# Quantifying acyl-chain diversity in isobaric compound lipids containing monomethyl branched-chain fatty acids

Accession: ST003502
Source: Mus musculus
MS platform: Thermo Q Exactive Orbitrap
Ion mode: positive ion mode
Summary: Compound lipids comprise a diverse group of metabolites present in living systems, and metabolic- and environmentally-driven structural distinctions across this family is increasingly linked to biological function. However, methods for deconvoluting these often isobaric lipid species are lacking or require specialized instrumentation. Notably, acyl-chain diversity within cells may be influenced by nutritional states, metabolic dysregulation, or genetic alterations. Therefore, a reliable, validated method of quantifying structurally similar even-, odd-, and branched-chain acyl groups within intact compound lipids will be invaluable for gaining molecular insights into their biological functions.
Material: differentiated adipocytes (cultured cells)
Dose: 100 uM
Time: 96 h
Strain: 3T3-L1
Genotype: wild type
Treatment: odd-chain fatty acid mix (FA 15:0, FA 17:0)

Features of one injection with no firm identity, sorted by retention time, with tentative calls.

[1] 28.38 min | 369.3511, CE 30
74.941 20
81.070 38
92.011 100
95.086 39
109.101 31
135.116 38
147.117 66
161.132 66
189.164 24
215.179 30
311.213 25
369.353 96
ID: Tentative composition C27H45+. Estimated probability 0.74.
Peak assignments: 81.070: C6H9+; 95.086: C7H11+; 109.101: C8H13+; 135.116: C10H15+; 147.117: C11H15+; 161.132: C12H17+; 189.164: C14H21+; 215.179: C16H23+; 369.353: precursor

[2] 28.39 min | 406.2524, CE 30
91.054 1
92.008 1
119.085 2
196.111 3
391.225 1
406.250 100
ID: Likely diAMS, CC(C)(c1ccccc1)c1ccc(Nc2ccc(C(C)(C)c3ccccc3)cc2)cc1 (C30H31N, [M+H]+). A better scan would help confirm this. Estimated probability 0.79.
Peak assignments: 91.054: C7H7+; 119.085: C9H11+ (*C(C)(C)c1ccccc1); 196.111: C14H14N+; 406.250: precursor
Chance of each structure for C30H31N [M+H]+: diAMS, CC(C)(c1ccccc1)c1ccc(Nc2ccc(C(C)(C)c3ccccc3)cc2)cc1, p=79%; none of these, p=21%

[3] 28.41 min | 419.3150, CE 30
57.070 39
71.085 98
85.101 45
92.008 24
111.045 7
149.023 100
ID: Likely formula C26H42O4 ([M+H]+, ion C26H43O4+). Class: Benzene and substituted derivatives. Estimated probability 0.97.
Peak assignments: 57.070: C4H9+; 71.085: C5H11+; 85.101: C6H13+; 111.045: C6H7O2+; 149.023: C8H5O3+
Chance of each structure for C26H42O4 [M+H]+: Diisononyl phthalate, CC(C)CCCCCCOC(=O)c1ccccc1C(=O)OCCCCCCC(C)C, p=30%; Bis(3,5,5-trimethylhexyl) phthalate, CC(CCOC(=O)c1ccccc1C(=O)OCCC(C)CC(C)(C)C)CC(C)(C)C, p=5%; bis(2,4-dimethylheptyl) benzene-1,2-dicarboxylate, CCCC(C)CC(C)COC(=O)c1ccccc1C(=O)OCC(C)CC(C)CCC, p=3%; none of these, p=62%

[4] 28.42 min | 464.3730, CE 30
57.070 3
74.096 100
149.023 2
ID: Tentative composition C28H50NO4+. Estimated probability 0.78.
Peak assignments: 74.096: C4H12N+

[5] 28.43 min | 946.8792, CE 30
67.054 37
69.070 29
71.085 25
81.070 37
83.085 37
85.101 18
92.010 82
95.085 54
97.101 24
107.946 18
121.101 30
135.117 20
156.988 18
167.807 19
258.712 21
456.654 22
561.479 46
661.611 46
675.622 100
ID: Composition C60H116NO6+; not identified further. Class: Glycerolipids. Estimated probability 0.99.
Peak assignments: 67.054: C5H7+; 69.070: C5H9+; 71.085: C5H11+; 81.070: C6H9+; 83.085: C6H11+; 85.101: C6H13+; 95.085: C7H11+; 97.101: C7H13+; 121.101: C9H13+; 135.117: C10H15+; 661.611: C43H81O4+

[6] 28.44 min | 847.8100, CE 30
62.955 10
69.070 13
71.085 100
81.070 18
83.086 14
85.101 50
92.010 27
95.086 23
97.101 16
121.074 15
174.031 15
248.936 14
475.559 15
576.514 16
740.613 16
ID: By mass alone: 97.101 C7H13+, 95.086 C7H11+, 85.101 C6H13+, 83.086 C6H11+, 81.070 C6H9+, 71.085 C5H11+, 69.070 C5H9+. Formula: undetermined. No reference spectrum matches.

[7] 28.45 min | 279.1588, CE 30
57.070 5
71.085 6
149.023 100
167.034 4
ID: [M+H]+ of C16H22O4; best candidate, uncertain: MEHP, CCCCC(CC)COC(=O)c1ccccc1C(=O)O. Class: Benzene and substituted derivatives. Estimated probability 0.66.
Peak assignments: 57.070: C4H9+; 71.085: C5H11+; 149.023: C8H5O3+
Chance of each structure for C16H22O4 [M+H]+: MEHP, CCCCC(CC)COC(=O)c1ccccc1C(=O)O, p=66%; Octyl hydrogen phthalate, CCCCCCCCOC(=O)c1ccccc1C(=O)O, p=4%; none of these, p=30%

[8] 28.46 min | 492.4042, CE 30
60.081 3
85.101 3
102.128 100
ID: Tentative composition C30H54NO4+. Estimated probability 0.81.

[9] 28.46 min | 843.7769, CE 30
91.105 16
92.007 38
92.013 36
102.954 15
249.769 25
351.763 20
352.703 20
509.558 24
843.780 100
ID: Composition C53H104NaO5+; not identified further. Another ion of the same compound would help confirm this. Much of the strong signal is not assigned to this ion.

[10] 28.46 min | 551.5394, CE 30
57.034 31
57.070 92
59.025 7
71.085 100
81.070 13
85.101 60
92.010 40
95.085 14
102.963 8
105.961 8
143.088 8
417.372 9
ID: Ranked ion formulas (unconfirmed): C36H71O3+, score 0.88. Top candidate: [M+H]+ of C36H70O3. Under C36H71O3+: peaks explained: 95.085 C7H11+, 85.101 C6H13+, 81.070 C6H9+, 71.085 C5H11+, 57.070 C4H9+, 57.034 C3H5O+. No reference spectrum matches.

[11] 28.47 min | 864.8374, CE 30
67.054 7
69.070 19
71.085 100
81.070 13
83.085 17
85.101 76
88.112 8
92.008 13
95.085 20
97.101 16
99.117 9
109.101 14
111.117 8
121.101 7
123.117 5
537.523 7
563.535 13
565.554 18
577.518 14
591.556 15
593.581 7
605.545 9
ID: Tentative composition C55H110NO5+.
Peak assignments: 67.054: C5H7+; 69.070: C5H9+; 71.085: C5H11+; 81.070: C6H9+; 83.085: C6H11+; 85.101: C6H13+; 95.085: C7H11+; 97.101: C7H13+; 99.117: C7H15+; 109.101: C8H13+; 111.117: C8H15+; 121.101: C9H13+; 123.117: C9H15+; 537.523: C35H69O3+; 565.554: C37H73O3+

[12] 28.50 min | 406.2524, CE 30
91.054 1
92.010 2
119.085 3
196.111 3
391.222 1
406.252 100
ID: [M+H]+ of C30H31N; best candidate, uncertain: diAMS, CC(C)(c1ccccc1)c1ccc(Nc2ccc(C(C)(C)c3ccccc3)cc2)cc1. Class: Benzene and substituted derivatives. Estimated probability 0.68.
Peak assignments: 91.054: C7H7+; 119.085: C9H11+; 196.111: C14H14N+; 406.252: precursor
Chance of each structure for C30H31N [M+H]+: diAMS, CC(C)(c1ccccc1)c1ccc(Nc2ccc(C(C)(C)c3ccccc3)cc2)cc1, p=68%; none of these, p=32%

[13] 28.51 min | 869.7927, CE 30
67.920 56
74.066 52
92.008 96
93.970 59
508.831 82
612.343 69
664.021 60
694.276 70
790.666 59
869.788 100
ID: Tentative composition C55H106NaO5+. Another ion of the same compound would help confirm this. Much of the strong signal is not assigned to this ion.

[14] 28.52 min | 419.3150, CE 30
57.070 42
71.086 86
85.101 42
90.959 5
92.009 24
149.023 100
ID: Likely formula C26H42O4 ([M+H]+, ion C26H43O4+). Class: Benzene and substituted derivatives. Estimated probability 0.97.
Peak assignments: 57.070: C4H9+; 71.086: C5H11+; 85.101: C6H13+; 149.023: C8H5O3+
Chance of each structure for C26H42O4 [M+H]+: Diisononyl phthalate, CC(C)CCCCCCOC(=O)c1ccccc1C(=O)OCCCCCCC(C)C, p=30%; Bis(3,5,5-trimethylhexyl) phthalate, CC(CCOC(=O)c1ccccc1C(=O)OCCC(C)CC(C)(C)C)CC(C)(C)C, p=5%; bis(2,4-dimethylheptyl) benzene-1,2-dicarboxylate, CCCC(C)CC(C)COC(=O)c1ccccc1C(=O)OCC(C)CC(C)CCC, p=3%; none of these, p=62%

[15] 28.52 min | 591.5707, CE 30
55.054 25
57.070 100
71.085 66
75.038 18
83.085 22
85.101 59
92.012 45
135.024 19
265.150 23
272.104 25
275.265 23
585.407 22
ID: Ranked ion formulas (unconfirmed): C39H75O3+, score 0.74. Under C39H75O3+: peaks explained: 85.101 C6H13+, 83.085 C6H11+, 71.085 C5H11+, 57.070 C4H9+, 55.054 C4H7+. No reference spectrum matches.

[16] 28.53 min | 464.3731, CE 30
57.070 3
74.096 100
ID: Tentative composition C28H50NO4+. Estimated probability 0.78.
Peak assignments: 74.096: C4H12N+

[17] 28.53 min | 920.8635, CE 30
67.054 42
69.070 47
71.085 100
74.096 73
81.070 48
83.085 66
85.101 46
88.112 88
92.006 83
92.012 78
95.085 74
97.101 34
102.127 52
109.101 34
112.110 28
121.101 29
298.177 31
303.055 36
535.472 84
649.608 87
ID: Tentative composition C58H114NO6+. Class: Glycerolipids. Estimated probability 0.86.
Peak assignments: 67.054: C5H7+; 69.070: C5H9+; 71.085: C5H11+; 81.070: C6H9+; 83.085: C6H11+; 85.101: C6H13+; 95.085: C7H11+; 97.101: C7H13+; 109.101: C8H13+; 121.101: C9H13+; 298.177: C16H26O5+•; 535.472: C34H63O4+

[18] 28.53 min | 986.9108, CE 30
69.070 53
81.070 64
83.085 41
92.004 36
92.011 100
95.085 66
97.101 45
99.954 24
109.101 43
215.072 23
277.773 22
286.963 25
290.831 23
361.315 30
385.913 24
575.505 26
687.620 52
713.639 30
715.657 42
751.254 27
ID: Tentative composition C63H120NO6+.
Peak assignments: 69.070: C5H9+; 81.070: C6H9+; 83.085: C6H11+; 95.085: C7H11+; 97.101: C7H13+; 109.101: C8H13+; 715.657: C47H87O4+

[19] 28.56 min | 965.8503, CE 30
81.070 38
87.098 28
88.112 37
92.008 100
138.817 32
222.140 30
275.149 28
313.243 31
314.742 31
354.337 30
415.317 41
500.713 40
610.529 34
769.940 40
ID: Composition C61H114NaO6+; not identified further. Another ion of the same compound would help confirm this.

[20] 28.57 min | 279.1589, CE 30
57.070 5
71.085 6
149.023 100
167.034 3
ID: [M+H]+ of C16H22O4; best candidate, uncertain: MEHP, CCCCC(CC)COC(=O)c1ccccc1C(=O)O. Estimated probability 0.66.
Peak assignments: 57.070: C4H9+; 71.085: C5H11+; 149.023: C8H5O3+
Chance of each structure for C16H22O4 [M+H]+: MEHP, CCCCC(CC)COC(=O)c1ccccc1C(=O)O, p=66%; Octyl hydrogen phthalate, CCCCCCCCOC(=O)c1ccccc1C(=O)O, p=4%; none of these, p=30%

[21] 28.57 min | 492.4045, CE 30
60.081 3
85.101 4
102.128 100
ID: Tentative composition C30H54NO4+. Estimated probability 0.81.

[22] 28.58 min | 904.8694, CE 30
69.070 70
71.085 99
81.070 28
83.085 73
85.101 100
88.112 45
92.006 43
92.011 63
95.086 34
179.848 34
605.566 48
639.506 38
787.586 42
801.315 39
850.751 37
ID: Tentative composition C58H114NO5+. Estimated probability 0.56.
Peak assignments: 69.070: C5H9+; 71.085: C5H11+; 81.070: C6H9+; 83.085: C6H11+; 85.101: C6H13+; 95.086: C7H11+
